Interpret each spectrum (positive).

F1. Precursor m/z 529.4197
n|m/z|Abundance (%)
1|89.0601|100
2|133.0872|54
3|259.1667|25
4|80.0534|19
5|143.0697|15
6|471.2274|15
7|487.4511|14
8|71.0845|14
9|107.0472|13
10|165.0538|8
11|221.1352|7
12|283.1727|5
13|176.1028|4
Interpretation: Best ion formula, uncertain: C26H58NO9+. The selected precursor is its M+1 isotope peak. It comes off at 12.0 min.

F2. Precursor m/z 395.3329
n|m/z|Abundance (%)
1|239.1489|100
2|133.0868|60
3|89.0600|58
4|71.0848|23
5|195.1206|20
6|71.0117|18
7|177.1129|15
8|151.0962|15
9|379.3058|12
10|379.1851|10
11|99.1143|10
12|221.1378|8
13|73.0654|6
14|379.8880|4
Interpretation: By mass alone: 133.0868 C6H13O3+, 89.0600 C4H9O2+, 73.0654 C4H9O+, 71.0848 C5H11+, 71.0117 C3H3O2+. Often a marker: 133.0868 (polyethylene glycol unit), 89.0600 (polyethylene glycol unit); isomers are possible. No confident formula. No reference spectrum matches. It comes off at 13.1 min.

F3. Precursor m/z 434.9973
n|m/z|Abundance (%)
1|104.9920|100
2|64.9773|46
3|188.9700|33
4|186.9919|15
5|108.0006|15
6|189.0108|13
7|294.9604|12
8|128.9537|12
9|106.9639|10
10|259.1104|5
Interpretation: Reads as inorganic or metal-containing ion. It comes off at 14.0 min.

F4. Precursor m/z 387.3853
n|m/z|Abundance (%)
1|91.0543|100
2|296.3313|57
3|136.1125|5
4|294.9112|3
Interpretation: By mass alone: 136.1125 C9H14N+, 91.0543 C7H7+. Often a marker: 91.0543 (benzyl or tropylium); isomers are possible. No confident formula. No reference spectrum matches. It comes off at 9.5 min.

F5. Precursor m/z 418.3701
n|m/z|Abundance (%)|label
1|191.1068|100|C12H15O2+
2|209.1145|30|
3|418.3654|27|C27H48NO2+ precursor
4|109.1003|12|C8H13+
5|383.2022|12|
6|149.0210|9|
7|310.3086|7|C20H40NO+ loss of C7H8O
8|92.0570|5|
Interpretation: Best ion formula, uncertain: C27H48NO2+. It comes off at 12.5 min.

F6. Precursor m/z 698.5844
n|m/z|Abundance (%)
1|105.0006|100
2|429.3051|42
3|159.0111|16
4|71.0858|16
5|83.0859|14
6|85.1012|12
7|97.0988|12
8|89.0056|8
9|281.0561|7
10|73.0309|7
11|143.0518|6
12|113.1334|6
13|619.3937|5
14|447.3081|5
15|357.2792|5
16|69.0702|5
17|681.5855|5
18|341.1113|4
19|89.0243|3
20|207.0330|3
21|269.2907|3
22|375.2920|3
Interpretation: By mass alone: 113.1334 C8H17+, 85.1012 C6H13+, 83.0859 C6H11+, 71.0858 C5H11+. No confident formula. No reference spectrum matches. It comes off at 10.2 min.

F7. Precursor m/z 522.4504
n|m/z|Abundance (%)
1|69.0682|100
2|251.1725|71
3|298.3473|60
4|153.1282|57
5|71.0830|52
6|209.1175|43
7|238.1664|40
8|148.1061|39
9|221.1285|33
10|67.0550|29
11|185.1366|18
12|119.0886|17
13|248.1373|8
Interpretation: By mass alone: 153.1282 C10H17O+, 67.0550 C5H7+. No confident formula. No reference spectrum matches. It comes off at 8.4 min.

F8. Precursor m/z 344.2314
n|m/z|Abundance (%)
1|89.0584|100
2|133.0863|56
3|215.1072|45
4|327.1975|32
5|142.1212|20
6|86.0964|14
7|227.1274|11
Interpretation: Best ion formula, uncertain: C14H34NO8+. This spectrum alone may not be enough to confirm it. It comes off at 9.3 min.

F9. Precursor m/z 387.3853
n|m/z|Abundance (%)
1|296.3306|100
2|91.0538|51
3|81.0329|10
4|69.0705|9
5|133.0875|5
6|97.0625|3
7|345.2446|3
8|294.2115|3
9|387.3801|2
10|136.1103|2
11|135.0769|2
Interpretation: By mass alone: 91.0538 C7H7+, 69.0705 C5H9+. Often a marker: 91.0538 (benzyl or tropylium); isomers are possible. No confident formula. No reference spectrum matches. It comes off at 8.8 min.

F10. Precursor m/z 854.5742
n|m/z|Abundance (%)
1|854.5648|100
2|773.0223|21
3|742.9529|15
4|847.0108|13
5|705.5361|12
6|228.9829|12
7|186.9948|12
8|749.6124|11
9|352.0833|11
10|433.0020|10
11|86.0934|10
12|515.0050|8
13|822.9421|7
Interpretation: Best ion formula, uncertain: C48H82NNaO8P+. Another ion of the same compound would help confirm this. It comes off at 13.7 min.

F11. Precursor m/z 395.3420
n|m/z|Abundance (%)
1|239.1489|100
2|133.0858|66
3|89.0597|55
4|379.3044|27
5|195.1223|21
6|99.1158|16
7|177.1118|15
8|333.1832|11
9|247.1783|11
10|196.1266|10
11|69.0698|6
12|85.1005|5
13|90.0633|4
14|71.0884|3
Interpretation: By mass alone: 99.1158 C7H15+, 89.0597 C4H9O2+, 69.0698 C5H9+. Often a marker: 89.0597 (polyethylene glycol unit); isomers are possible. No confident formula. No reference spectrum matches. It comes off at 9.5 min.

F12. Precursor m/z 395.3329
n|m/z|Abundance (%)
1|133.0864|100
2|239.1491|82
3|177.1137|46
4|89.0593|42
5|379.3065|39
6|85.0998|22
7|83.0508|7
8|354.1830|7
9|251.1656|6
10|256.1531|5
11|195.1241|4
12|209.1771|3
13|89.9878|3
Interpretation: By mass alone: 133.0864 C6H13O3+, 89.0593 C4H9O2+. Often a marker: 133.0864 (polyethylene glycol unit), 89.0593 (polyethylene glycol unit); isomers are possible. No confident formula. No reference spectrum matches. It comes off at 8.6 min.

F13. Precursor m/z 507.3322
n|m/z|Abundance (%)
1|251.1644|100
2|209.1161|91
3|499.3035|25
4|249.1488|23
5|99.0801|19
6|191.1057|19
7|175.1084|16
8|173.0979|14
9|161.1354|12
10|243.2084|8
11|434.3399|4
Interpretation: Formula candidates: C27H48NaO7+ (77% of fragment height). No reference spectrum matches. It comes off at 12.0 min.

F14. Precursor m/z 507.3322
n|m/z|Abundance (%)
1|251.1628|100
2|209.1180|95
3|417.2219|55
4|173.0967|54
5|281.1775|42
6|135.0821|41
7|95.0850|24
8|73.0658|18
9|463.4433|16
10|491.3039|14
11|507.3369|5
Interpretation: By mass alone: 95.0850 C7H11+, 73.0658 C4H9O+. No confident formula. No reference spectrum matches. It comes off at 10.6 min.

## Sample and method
Instrument: 6560 Q-TOF LC/MS
Study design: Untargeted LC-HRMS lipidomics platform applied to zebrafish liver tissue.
Run type: pooled QC
Title: Lipidomics of zebrafish liver tissues
